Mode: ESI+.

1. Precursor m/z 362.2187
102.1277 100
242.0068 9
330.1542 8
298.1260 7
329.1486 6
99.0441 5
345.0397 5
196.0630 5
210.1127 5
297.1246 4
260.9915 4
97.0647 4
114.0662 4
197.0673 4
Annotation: Small ions: 102.1277 C6H16N+, 99.0441 C5H7O2+. Ranked ion formulas (unconfirmed): C18H36NO2S2+ 0.18; C17H32NO7+ 0.17. RT = 2.3 min

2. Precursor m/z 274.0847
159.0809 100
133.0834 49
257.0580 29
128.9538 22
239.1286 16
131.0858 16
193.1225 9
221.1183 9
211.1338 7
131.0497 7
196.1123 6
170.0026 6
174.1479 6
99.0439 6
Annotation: Losses from the precursor: NH3 to 257.0580. Small ions: 131.0858 C10H11+. RT = 3.0 min

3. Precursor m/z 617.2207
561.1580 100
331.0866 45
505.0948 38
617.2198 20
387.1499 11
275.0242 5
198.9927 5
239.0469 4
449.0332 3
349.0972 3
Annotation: Losses from the precursor: C4H8 to 561.1580. Ranked ion formulas (unconfirmed): C29H38NaO13+ 0.66. Top candidate: [M+Na]+ of C29H38O13. Assuming C29H38NaO13+: fragments: 561.1580 C25H30NaO13+, 505.0948 C21H22NaO13+, 387.1499 C14H27O12+, 331.0866 C10H19O12+, 275.0242 C6H11O12+. RT = 6.2 min

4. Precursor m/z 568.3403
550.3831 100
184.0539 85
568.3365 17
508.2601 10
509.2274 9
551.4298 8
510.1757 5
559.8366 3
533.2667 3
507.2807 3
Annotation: The ion is C30H51NO7P+. This scan alone may not settle the call. RT = 6.4 min

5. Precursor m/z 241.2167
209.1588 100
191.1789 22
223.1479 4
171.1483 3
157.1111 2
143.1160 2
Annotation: The ion is C15H29O2+. This scan alone may not settle the call. Much of the strong signal is not assigned to this ion. RT = 6.8 min

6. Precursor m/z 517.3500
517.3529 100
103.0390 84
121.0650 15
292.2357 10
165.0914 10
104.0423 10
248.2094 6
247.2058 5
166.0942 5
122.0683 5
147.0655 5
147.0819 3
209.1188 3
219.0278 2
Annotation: Small ions: 147.0655 C6H11O4+, 121.0650 C8H9O+, 103.0390 C4H7O3+. RT = 7.2 min

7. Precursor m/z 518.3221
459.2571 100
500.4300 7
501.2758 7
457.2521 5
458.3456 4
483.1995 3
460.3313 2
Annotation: Best ion formula, uncertain: C24H50NNaO7P+. Much of the strong signal is not assigned to this ion. RT = 7.5 min

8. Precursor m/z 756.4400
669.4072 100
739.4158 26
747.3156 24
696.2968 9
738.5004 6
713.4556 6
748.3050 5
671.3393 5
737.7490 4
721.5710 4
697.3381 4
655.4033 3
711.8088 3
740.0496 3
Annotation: Losses from the precursor: NH3 to 739.4158. RT = 8.3 min

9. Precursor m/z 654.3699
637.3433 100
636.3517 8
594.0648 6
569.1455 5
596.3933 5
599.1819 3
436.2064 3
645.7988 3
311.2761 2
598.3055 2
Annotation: Losses from the precursor: NH3 to 637.3433. RT = 9.2 min

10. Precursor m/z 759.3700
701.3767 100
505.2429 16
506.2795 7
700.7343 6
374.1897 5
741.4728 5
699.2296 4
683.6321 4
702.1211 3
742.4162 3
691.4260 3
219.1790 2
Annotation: Ranked ion formulas (unconfirmed): C39H55N2O13+ 0.12. RT = 10.5 min

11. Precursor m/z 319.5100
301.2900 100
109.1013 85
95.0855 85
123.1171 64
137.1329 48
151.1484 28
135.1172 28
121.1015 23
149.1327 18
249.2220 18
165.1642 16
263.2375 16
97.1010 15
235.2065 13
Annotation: Small ions: 109.1013 C8H13+, 97.1010 C7H13+, 95.0855 C7H11+. RT = 11.9 min

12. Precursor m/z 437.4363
109.1013 100 C8H13+
123.1171 69 C9H15+
111.1169 68 C8H15+
151.1484 67 C11H19+
97.1011 62 C7H13+
137.1329 51 C10H17+
95.0855 43 C7H11+
125.1327 29 C9H17+
165.1642 23 C12H21+
191.1798 21 C14H23+
127.1121 17 C8H15O+
149.1328 17 C11H17+
193.1954 15 C14H25+
179.1799 11 C13H23+
Annotation: C29H57O2+; most likely C29H56O2 as [M+H]+. No structure assigned. Confidence 0.86. RT = 12.7 min

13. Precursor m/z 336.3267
319.3005 100 C22H39O+ (NH3 lost)
336.3271 79 C22H42NO+ (precursor)
301.2900 69 C22H37+ (H2O + NH3 lost)
95.0855 27 C7H11+
109.1014 25 C8H13+
123.1172 17 C9H15+
97.1012 15 C7H13+
135.1173 15 C10H15+
121.1014 12 C9H13+
114.0916 12 C6H12NO+
161.1330 11 C12H17+ (C10H25NO lost)
149.1329 11 C11H17+ (C11H25NO lost)
111.1170 11 C8H15+
133.1016 11 C10H13+
Annotation: The ion is C22H42NO+. Confidence 0.99. RT = 12.9 min

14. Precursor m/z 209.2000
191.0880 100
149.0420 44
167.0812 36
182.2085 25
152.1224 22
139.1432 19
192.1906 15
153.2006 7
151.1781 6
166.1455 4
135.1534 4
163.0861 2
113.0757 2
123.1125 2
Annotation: Reads as siloxane background ion. This scan alone may not settle the call. Confidence 0.91. RT = 14.9 min

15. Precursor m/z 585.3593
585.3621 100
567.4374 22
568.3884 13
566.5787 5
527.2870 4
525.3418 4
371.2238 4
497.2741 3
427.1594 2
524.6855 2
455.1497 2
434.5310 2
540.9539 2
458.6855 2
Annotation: Best ion formula, uncertain: C30H58KO6S+. Another ion of the same compound would help confirm this. RT = 16.8 min

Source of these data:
Organism: Homo sapiens
Mass spectrometer: LTQ Velos ETD
Clinical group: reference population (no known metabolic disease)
Method: lipidomics LC-MS/MS positive mode
Material: cerebrospinal fluid
Title: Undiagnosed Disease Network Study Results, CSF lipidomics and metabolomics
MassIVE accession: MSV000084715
